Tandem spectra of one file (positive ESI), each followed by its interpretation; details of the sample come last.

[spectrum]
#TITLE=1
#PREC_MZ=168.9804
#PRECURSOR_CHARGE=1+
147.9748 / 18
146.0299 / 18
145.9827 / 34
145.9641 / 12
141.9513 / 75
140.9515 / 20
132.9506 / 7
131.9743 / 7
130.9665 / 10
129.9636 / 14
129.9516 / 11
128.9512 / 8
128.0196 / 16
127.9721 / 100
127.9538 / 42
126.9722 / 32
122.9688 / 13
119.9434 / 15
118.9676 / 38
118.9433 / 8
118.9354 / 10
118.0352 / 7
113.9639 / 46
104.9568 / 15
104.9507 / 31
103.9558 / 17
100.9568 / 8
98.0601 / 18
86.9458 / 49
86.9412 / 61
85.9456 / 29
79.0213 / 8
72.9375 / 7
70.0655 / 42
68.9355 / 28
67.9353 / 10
Likely inorganic or metal-containing ion. Confidence 0.80. Retention time: 14.0 min.

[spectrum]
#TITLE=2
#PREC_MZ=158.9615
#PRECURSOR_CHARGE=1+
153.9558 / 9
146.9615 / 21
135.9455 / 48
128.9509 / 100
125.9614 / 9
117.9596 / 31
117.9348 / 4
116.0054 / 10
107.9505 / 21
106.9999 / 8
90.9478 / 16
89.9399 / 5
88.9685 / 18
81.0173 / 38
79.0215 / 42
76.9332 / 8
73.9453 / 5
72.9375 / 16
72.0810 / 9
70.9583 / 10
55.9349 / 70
Likely inorganic or metal-containing ion. Confidence 0.80. Retention time: 15.0 min.

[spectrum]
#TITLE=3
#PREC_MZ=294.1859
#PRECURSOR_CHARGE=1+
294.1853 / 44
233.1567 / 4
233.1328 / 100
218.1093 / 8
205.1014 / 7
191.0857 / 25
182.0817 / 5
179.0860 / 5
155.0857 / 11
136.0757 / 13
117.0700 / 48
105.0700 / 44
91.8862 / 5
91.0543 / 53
[M+H]+ of C20H23NO, probably Amitriptylinoxide, C[N+](C)([O-])CCC=C1c2ccccc2CCc2ccccc21. Likely class: Dibenzocycloheptenes. Confidence 0.81. Retention time: 7.2 min.
Candidates for C20H23NO [M+H]+, with the chance of each: Amitriptylinoxide, C[N+](C)([O-])CCC=C1c2ccccc2CCc2ccccc21 (0.81); not listed (0.19)
Peak assignments: 91.0543 = C7H7+ benzyl/tropylium; 105.0700 = C8H9+; 117.0700 = C9H9+; 136.0757 = C8H10NO+; 155.0857 = C12H11+; 179.0860 = C14H11+; 191.0857 = C15H11+; 205.1014 = C16H13+ loss of C4H11NO; 233.1328 = C18H17+ loss of C2H7NO; 294.1853 = C20H24NO+ (precursor)

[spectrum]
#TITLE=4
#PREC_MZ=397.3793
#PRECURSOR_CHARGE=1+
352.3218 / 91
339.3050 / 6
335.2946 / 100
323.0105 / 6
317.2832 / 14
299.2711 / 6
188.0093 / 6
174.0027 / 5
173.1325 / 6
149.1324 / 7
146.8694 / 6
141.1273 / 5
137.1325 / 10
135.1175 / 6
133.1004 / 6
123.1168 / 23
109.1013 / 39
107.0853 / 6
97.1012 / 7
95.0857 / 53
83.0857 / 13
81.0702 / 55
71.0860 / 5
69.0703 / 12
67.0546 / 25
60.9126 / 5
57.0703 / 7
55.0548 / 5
Losses from the precursor: C2H7N to 352.3218. By mass alone: 173.1325 C13H17+, 149.1324 C11H17+, 141.1273 C9H17O+, 137.1325 C10H17+, 123.1168 C9H15+, 109.1013 C8H13+, 107.0853 C8H11+, 97.1012 C7H13+, 95.0857 C7H11+, 83.0857 C6H11+, 81.0702 C6H9+, 71.0860 C5H11+, 69.0703 C5H9+, 67.0546 C5H7+, 57.0703 C4H9+, 55.0548 C4H7+. Ranked ion formulas (unconfirmed): C24H49N2O2+, score 0.33. Retention time: 11.7 min.

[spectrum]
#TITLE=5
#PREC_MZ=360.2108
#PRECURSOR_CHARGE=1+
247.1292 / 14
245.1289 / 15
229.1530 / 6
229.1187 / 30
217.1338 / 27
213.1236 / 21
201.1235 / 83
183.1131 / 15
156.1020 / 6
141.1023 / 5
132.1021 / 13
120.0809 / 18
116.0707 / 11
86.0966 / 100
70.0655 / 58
By mass alone: 156.1020 C8H14NO2+, 141.1023 C7H13N2O+, 132.1021 C6H14NO2+, 120.0809 C8H10N+, 116.0707 C5H10NO2+, 86.0966 C5H12N+, 70.0655 C4H8N+. Retention time: 3.9 min.

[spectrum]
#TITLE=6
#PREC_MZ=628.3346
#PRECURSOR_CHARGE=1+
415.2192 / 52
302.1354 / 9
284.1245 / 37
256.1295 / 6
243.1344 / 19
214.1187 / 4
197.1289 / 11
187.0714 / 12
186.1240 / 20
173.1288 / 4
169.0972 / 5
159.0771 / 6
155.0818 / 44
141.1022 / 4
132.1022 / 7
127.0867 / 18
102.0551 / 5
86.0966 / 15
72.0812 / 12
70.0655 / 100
By mass alone: 169.0972 C8H13N2O2+, 159.0771 C6H11N2O3+, 155.0818 C7H11N2O2+, 132.1022 C6H14NO2+, 127.0867 C6H11N2O+, 102.0551 C4H8NO2+, 86.0966 C5H12N+, 72.0812 C4H10N+, 70.0655 C4H8N+. Ranked ion formulas (unconfirmed): C32H46N5O8+, score 0.14. Retention time: 3.9 min.

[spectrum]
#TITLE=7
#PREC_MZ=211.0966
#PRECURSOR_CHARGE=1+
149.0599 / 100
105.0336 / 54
[M+H]+ of C11H14O4, probably 2-(2-Hydroxyethoxy)ethyl benzoate, O=C(OCCOCCO)c1ccccc1. Confidence 0.75. Retention time: 6.0 min.
Candidates for C11H14O4 [M+H]+, with the chance of each: 2-(2-Hydroxyethoxy)ethyl benzoate, O=C(OCCOCCO)c1ccccc1 (0.75); not listed (0.25)
Peak assignments: 105.0336 = C7H5O+ benzoyl; 149.0599 = C9H9O2+ loss of C2H6O2

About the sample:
Sample origin: Bacteroides thetaiotaomicron
MS platform: Q Exactive
Preparation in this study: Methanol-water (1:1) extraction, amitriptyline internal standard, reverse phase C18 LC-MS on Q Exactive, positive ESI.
Medium: diluted BHI
Strain: VPI-5482
Time: 6 h
Material: culture supernatant
Treatment: none (BHI only)
Setting: anaerobic
Dose: 20 uL
Extract: methanol-water (1:1)
Method: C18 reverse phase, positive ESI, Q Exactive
Project: Bacteroides thetaiotaomicron
Tags: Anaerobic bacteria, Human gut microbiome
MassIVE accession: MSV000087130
